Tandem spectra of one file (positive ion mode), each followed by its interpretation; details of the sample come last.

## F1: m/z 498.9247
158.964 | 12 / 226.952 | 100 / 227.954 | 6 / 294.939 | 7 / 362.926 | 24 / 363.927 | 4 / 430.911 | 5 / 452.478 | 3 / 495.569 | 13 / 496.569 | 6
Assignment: Likely inorganic or metal-containing ion. Estimated probability 0.80. Retention 12.5 min.

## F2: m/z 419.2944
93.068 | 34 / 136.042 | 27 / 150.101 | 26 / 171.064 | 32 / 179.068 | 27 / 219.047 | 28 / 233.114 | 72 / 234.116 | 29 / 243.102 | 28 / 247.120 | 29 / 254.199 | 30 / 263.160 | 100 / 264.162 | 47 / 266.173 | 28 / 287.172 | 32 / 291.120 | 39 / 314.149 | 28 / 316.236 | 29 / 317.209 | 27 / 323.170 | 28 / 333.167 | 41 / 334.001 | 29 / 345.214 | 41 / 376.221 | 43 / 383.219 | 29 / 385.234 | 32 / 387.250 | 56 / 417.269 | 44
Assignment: Ion formula probably C27H40NaO2+. Another ion of the same compound would help confirm this. Much of the strong signal is not assigned to this ion. Retention 6.3 min.

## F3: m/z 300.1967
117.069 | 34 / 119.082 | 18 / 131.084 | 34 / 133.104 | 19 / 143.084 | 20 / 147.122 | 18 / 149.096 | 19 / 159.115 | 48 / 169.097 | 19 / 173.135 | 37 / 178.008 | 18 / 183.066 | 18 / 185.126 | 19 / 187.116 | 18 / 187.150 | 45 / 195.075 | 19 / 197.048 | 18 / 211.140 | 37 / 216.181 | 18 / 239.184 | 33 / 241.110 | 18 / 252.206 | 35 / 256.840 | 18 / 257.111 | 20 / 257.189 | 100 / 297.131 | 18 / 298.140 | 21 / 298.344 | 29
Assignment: Ion formula probably C19H26NO2+. Retention 7.3 min.

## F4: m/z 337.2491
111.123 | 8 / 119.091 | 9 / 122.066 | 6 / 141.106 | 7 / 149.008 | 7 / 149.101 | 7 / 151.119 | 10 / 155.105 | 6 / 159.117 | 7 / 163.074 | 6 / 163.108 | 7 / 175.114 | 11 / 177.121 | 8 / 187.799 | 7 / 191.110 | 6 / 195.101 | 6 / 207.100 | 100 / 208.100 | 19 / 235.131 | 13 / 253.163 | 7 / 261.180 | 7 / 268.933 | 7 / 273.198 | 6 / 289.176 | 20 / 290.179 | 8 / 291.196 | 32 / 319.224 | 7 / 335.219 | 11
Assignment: Ion formula probably C22H34NaO+. Another ion of the same compound would help confirm this. Much of the strong signal is not assigned to this ion. Retention 6.4 min.

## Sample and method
Organism or sample type: Cyanobacteria
Acquired on: maXis
Study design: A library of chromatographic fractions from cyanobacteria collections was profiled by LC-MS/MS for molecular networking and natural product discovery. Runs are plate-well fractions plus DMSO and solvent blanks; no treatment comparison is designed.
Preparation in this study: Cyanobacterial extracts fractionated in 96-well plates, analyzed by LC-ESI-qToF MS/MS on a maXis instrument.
Method: LC-ESI-qToF MS/MS, maXis
Dataset: Cyanobacteria
